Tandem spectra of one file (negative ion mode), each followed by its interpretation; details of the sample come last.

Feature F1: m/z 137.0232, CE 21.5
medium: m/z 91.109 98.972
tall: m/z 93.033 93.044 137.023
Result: Likely inorganic or metal-containing ion. A better scan would help confirm this. (p = 0.78) The spectrum may be mixed. It comes off at 18.9 min.

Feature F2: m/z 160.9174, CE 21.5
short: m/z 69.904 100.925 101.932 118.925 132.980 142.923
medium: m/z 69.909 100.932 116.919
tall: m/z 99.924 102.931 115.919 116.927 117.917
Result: Likely inorganic or metal-containing ion. (p = 0.80) The spectrum may be mixed. It comes off at 18.9 min.

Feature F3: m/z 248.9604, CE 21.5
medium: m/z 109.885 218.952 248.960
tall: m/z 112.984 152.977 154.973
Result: Likely inorganic or metal-containing ion. (p = 0.80). It comes off at 18.9 min.

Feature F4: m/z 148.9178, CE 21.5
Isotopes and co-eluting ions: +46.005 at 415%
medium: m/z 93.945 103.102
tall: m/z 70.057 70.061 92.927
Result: Likely inorganic or metal-containing ion. A better scan would help confirm this. (p = 0.78). It comes off at 18.9 min.

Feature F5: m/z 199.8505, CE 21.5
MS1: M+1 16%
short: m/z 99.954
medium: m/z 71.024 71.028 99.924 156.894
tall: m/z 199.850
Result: Likely inorganic or metal-containing ion. A better scan would help confirm this. (p = 0.78). It comes off at 18.9 min.

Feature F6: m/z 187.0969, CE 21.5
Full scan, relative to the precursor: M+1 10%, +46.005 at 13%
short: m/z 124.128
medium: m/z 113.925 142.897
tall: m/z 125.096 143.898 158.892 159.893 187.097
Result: Likely inorganic or metal-containing ion. A better scan would help confirm this. (p = 0.78). It comes off at 18.9 min.

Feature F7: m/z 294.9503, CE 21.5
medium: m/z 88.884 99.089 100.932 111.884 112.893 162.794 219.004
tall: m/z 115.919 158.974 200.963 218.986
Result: Likely inorganic or metal-containing ion. (p = 0.80). It comes off at 18.9 min.

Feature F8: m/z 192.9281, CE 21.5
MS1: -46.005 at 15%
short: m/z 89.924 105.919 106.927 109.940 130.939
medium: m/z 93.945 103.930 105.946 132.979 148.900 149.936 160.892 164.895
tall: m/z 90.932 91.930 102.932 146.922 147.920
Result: Likely inorganic or metal-containing ion. (p = 0.80). It comes off at 19.0 min.

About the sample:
Organism or sample type: Solanum lycopersicum
MS platform: Thermo Q Exactive Plus Orbitrap
Preparation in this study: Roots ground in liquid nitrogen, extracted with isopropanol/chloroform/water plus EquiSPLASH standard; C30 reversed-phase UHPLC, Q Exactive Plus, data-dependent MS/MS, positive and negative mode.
Run details: strain: Moneymaker; method: C30 reversed phase, negative mode; extract: isopropanol/chloroform/methanol lipid extraction; material: roots; treatment: control (no waterlogging)
Title: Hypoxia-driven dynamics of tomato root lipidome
